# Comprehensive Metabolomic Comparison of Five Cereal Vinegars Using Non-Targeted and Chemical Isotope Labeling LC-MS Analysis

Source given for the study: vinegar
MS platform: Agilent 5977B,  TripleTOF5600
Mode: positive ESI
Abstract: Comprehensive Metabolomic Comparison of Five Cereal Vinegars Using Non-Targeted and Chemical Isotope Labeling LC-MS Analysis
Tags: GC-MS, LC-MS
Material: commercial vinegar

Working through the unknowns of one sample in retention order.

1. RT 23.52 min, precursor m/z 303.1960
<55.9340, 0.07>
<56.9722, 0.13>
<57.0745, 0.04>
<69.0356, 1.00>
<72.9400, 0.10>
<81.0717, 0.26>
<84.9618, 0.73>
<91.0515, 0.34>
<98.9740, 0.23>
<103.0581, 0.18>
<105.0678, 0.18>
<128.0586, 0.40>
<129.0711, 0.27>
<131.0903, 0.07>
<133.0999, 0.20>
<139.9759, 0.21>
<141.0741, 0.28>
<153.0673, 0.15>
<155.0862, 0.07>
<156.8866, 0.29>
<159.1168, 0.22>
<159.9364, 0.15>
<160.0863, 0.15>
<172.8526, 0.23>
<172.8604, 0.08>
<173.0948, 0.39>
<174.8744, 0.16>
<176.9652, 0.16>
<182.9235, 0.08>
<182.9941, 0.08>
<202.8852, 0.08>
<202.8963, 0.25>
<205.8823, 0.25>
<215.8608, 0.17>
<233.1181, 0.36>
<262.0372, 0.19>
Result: Tentative composition C19H27O3+. Some main peaks are unassigned, so the spectrum may be mixed.

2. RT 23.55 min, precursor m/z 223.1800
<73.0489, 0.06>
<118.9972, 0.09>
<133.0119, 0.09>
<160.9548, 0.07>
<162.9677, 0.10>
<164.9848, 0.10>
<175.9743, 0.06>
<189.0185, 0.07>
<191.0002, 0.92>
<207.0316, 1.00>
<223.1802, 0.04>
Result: Likely formula C13H22N2O ([M+H]+, ion C13H23N2O+). Some main peaks are unassigned, so the spectrum may be mixed.

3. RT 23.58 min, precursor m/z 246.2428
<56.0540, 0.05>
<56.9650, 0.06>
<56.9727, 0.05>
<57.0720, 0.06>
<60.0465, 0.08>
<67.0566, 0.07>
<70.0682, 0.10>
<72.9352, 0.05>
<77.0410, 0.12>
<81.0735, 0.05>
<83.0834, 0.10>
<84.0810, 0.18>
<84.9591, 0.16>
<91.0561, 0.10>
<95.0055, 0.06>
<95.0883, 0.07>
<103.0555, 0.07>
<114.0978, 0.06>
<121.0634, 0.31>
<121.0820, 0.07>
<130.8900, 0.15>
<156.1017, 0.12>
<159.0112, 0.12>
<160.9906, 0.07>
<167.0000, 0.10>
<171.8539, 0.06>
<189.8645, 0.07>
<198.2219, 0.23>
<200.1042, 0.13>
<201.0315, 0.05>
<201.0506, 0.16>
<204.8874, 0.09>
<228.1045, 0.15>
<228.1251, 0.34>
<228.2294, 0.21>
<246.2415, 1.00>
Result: Tentative composition C14H32NO2+.

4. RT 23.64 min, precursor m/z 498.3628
<57.0369, 0.35>
<99.0806, 0.22> [C6H11O+]
<101.0986, 0.07>
<115.0761, 0.19> [C6H11O2+]
<133.0874, 0.14>
<151.0964, 0.10> [C6H15O4+]
<157.1228, 1.00> [C9H17O2+]
<215.1629, 0.31>
<307.2170, 0.14>
<462.2627, 0.04>
<480.2498, 0.07>
<481.3050, 0.07>
<481.3229, 0.15>
<481.3391, 0.37> [C24H49O9+ loss of NH3]
<498.3631, 0.83> [precursor]
Result: Tentative composition C24H52NO9+. (p = 0.58)

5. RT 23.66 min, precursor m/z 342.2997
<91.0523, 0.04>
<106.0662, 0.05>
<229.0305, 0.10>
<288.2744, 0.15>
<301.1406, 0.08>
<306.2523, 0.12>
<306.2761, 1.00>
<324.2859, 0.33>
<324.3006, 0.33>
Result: Tentative composition C20H40NO3+.

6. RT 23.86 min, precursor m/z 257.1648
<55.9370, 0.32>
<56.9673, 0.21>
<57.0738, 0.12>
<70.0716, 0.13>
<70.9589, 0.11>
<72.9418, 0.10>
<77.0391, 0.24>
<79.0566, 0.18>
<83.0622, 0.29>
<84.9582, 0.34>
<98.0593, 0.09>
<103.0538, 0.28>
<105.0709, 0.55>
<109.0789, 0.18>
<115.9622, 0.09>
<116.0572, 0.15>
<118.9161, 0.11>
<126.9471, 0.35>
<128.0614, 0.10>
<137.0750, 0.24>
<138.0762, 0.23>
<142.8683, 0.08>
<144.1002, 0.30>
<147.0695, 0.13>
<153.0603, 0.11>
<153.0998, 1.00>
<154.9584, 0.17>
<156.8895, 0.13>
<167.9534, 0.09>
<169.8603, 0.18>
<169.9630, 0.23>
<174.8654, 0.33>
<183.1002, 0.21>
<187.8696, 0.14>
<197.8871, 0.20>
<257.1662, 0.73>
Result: Tentative composition C16H21N2O+. Some main peaks are unassigned, so the spectrum may be mixed.

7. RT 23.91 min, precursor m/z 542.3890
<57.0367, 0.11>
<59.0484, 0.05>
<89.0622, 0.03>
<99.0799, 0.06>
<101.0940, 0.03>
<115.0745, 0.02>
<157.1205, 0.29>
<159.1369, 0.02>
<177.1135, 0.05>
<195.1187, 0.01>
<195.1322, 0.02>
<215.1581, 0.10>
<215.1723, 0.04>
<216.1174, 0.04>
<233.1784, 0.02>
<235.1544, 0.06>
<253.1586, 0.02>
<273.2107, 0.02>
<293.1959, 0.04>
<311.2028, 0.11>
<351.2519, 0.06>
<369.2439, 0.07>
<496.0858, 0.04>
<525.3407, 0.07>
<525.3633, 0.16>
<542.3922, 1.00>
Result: Mass differences fit NH3 to 525.3633. Fragments with one fitting formula: 59.0484 C3H7O+.

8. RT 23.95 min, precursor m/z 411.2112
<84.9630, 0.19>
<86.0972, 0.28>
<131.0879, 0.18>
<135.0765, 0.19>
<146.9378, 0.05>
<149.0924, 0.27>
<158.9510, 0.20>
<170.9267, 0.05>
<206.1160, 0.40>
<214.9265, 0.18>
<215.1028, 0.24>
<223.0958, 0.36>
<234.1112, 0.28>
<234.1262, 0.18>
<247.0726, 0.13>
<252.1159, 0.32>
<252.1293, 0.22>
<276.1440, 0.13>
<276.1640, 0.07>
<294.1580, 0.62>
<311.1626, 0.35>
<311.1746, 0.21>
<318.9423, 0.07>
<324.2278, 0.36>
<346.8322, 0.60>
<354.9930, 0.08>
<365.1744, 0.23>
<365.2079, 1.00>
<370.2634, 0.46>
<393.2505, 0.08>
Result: Mass differences fit CH2O2 to 365.2079. Fragments with one fitting formula: 86.0972 C5H12N+. Commonly read as 86.0972 (leucine or isoleucine immonium), though other structures fit.

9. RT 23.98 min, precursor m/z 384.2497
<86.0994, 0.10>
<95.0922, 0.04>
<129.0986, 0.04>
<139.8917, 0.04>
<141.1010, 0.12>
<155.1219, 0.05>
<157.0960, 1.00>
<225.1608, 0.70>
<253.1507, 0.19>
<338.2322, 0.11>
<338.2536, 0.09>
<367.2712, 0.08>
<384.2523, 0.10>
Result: Tentative composition C24H34NO3+. Some main peaks are unassigned, so the spectrum may be mixed.

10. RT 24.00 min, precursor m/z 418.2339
<91.0564, 0.09>
<120.0787, 0.10>
<128.0484, 0.05>
<146.0590, 0.04>
<191.0819, 0.85> [C10H11N2O2+]
<203.0885, 0.05>
<230.8899, 0.07>
<259.1424, 1.00>
<287.1367, 0.10>
<287.1568, 0.05> [C20H19N2+]
<372.2308, 0.14> [C21H30N3O3+ loss of CH2O2]
<373.1750, 0.20> [C20H25N2O5+ loss of C2H7N]
<386.0672, 0.05>
<418.2400, 0.05>
Result: Likely formula C22H31N3O5 ([M+H]+, ion C22H32N3O5+). (p = 0.74)

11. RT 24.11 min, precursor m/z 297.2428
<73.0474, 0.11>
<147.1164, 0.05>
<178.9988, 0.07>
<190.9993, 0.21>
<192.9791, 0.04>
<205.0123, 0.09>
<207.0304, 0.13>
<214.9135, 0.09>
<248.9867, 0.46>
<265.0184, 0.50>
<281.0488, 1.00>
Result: Likely siloxane background ion. (p = 0.95)

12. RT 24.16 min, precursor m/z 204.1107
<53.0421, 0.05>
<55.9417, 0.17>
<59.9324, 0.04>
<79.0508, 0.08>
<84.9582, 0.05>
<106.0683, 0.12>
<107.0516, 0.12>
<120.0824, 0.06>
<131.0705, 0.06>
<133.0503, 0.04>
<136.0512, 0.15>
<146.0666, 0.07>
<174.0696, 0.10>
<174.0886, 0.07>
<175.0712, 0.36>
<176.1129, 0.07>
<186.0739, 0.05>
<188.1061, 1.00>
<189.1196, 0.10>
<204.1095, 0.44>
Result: Tentative composition C13H15O2+. What was isolated is the M+1 isotope of that ion.

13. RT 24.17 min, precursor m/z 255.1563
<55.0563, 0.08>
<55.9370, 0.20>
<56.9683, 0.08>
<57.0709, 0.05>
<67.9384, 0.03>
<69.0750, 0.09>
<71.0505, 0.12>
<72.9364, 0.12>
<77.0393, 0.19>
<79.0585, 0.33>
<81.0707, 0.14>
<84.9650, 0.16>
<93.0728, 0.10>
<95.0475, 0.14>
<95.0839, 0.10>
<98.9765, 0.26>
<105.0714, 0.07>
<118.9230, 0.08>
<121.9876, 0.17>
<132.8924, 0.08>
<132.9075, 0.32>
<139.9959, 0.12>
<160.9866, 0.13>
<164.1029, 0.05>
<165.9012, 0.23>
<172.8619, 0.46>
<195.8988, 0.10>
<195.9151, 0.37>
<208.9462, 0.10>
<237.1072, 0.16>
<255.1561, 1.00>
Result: Fragments with one fitting formula: 57.0709 C4H9+.

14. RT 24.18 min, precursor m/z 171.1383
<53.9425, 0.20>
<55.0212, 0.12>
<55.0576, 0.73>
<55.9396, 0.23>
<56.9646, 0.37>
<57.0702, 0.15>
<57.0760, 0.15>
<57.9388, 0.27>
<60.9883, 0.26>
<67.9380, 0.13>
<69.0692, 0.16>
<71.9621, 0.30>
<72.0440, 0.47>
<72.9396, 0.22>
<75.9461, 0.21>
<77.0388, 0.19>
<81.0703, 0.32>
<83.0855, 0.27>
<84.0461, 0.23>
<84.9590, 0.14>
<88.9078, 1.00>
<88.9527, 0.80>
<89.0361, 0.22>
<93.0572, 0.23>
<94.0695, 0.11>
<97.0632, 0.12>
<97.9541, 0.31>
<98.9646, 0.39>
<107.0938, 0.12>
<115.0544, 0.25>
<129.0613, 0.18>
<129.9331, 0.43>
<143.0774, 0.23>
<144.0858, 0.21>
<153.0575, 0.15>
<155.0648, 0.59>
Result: Tentative composition C10H19O2+. Some main peaks are unassigned, so the spectrum may be mixed.

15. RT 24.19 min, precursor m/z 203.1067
<65.0430, 0.04>
<72.9383, 0.03>
<77.0397, 0.14> [C6H5+]
<79.0525, 0.06>
<84.9604, 0.05>
<91.0527, 0.05>
<107.0496, 0.08> [C7H7O+ loss of C6H8O]
<131.0477, 0.08>
<135.0436, 0.65> [C8H7O2+ loss of C5H8]
<145.0661, 0.04> [C10H9O+ loss of C3H6O]
<160.0798, 0.06>
<161.0958, 0.03> [C11H13O+ loss of C2H2O]
<174.0655, 0.60>
<203.1068, 1.00> [precursor]
Result: Likely formula C13H14O2 ([M+H]+, ion C13H15O2+). (p = 0.75)

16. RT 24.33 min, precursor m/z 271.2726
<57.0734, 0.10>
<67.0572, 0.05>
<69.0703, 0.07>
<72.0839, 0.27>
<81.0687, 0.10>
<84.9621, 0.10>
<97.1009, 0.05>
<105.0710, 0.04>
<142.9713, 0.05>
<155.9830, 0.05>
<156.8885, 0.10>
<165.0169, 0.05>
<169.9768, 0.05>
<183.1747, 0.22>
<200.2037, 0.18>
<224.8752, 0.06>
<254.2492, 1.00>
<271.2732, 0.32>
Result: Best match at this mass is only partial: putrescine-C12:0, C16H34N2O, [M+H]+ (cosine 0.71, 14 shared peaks). Candidate ion formulas, none certain: C16H35N2O+ (34% of fragment height). The first would be C16H34N2O as [M+H]+. If C16H35N2O+: assigned ions: 254.2492 C16H32NO+, 183.1747 C12H23O+, 105.0710 C8H9+, 97.1009 C7H13+, 69.0703 C5H9+.
